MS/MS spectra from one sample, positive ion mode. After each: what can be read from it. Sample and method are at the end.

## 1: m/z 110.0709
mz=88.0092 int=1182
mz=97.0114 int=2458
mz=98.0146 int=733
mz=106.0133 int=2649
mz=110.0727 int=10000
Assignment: C5H8N3+; most likely C5H7N3 as [M+H]+. No structure assigned. RT 503 s.

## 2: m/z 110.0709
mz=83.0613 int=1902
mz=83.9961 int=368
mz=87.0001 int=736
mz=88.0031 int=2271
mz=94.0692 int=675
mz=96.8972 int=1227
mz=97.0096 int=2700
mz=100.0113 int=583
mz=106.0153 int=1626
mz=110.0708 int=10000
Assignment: C5H8N3+; most likely C5H7N3 as [M+H]+. No structure assigned. RT 504 s.

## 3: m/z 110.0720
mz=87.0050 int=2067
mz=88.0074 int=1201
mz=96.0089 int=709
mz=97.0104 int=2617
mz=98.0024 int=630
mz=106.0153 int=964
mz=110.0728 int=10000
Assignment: C5H8N3+; most likely C5H7N3 as [M+H]+. No structure assigned. RT 507 s.

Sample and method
Species: Escherichia coli
Acquired on: maXis 4G
Preparation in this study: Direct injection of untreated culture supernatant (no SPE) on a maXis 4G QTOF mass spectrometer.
Setting: American Gut bloom isolates
Method: direct injection, maXis 4G
Material: culture supernatant
Extract: untreated, no SPE
Dataset: AMG Bloom Attack untreated supernatant
Repository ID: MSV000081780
